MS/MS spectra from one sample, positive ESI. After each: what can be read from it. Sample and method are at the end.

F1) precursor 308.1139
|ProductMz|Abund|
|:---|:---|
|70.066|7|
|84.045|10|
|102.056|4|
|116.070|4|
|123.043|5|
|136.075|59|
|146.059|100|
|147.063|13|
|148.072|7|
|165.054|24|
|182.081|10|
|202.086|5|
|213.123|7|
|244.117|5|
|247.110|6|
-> By mass alone: 136.075 C8H10NO+, 84.045 C4H6NO+. Possible markers: 136.075 (tyrosine immonium). Formula: undetermined. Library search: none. Elutes at 0.5 min.

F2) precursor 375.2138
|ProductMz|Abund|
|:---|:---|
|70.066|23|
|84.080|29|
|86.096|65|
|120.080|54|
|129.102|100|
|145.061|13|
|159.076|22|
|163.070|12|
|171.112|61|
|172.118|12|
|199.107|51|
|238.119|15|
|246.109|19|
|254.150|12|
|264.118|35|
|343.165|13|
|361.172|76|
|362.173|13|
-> By mass alone: 171.112 C8H15N2O2+, 159.076 C6H11N2O3+, 145.061 C5H9N2O3+, 129.102 C6H13N2O+, 120.080 C8H10N+, 86.096 C5H12N+, 70.066 C4H8N+. Possible markers: 120.080 (phenylalanine immonium), 86.096 (leucine or isoleucine immonium), 70.066 (proline immonium). Formula: undetermined. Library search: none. Elutes at 2.9 min.

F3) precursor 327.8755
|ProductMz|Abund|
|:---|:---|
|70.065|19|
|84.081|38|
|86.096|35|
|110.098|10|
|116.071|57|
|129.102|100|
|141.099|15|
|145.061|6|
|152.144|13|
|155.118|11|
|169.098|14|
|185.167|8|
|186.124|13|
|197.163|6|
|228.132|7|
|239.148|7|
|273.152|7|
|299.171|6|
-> By mass alone: 116.071 C5H10NO2+, 86.096 C5H12N+, 84.081 C5H10N+, 70.065 C4H8N+. Possible markers: 86.096 (leucine or isoleucine immonium), 84.081 (lysine or pipecolate immonium), 70.065 (proline immonium). Formula: undetermined. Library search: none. Elutes at 3.3 min.

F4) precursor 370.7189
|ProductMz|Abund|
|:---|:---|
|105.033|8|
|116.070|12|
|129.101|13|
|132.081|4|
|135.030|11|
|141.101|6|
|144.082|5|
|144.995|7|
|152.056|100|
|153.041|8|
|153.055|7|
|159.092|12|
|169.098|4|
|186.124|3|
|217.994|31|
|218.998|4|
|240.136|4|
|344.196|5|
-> By mass alone: 159.092 C10H11N2+, 116.070 C5H10NO2+. Formula: undetermined. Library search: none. Elutes at 3.3 min.

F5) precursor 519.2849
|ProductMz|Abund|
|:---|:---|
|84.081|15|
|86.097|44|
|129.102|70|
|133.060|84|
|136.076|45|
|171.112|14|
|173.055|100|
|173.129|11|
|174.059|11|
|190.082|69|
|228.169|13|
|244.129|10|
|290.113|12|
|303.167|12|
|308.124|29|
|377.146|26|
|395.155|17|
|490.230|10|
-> By mass alone: 173.055 C6H9N2O4+, 171.112 C8H15N2O2+, 136.076 C8H10NO+, 129.102 C6H13N2O+, 86.097 C5H12N+, 84.081 C5H10N+. Possible markers: 136.076 (tyrosine immonium), 86.097 (leucine or isoleucine immonium), 84.081 (lysine or pipecolate immonium). Formula: undetermined. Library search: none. Elutes at 3.5 min.

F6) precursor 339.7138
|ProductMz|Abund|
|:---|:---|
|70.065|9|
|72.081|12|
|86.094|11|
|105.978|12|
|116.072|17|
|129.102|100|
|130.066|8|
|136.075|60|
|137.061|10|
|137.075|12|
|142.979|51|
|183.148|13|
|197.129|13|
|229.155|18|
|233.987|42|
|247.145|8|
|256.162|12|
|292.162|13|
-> By mass alone: 136.075 C8H10NO+, 129.102 C6H13N2O+, 72.081 C4H10N+, 70.065 C4H8N+. Possible markers: 136.075 (tyrosine immonium). Formula: undetermined. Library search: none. Elutes at 3.6 min.

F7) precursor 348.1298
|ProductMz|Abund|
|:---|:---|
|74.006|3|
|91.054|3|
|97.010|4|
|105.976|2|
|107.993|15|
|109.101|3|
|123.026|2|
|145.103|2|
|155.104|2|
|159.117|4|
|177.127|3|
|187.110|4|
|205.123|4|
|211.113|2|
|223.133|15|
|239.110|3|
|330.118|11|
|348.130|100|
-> Neutral losses: H2O to 330.118. By mass alone: 109.101 C8H13+, 91.054 C7H7+. Possible markers: 91.054 (benzyl or tropylium). Formula candidates: C15H26NO4S2+ (score 0.31, explains 67%). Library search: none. Elutes at 3.9 min.

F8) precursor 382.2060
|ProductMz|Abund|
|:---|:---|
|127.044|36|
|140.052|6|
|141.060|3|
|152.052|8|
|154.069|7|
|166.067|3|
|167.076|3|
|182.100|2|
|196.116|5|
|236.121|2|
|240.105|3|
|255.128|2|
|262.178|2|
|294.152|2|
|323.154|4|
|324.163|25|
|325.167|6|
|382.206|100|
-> Formula candidates: C20H32NO4S+ (score 0.18, explains 74%). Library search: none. Elutes at 3.9 min.

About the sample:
Source given for the study: food metagenome
MS platform: maXis
Material: food and beverage
Method: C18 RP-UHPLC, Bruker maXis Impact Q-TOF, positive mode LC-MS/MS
Extract: ethanol
Study: Global Foodomics dataset 3500
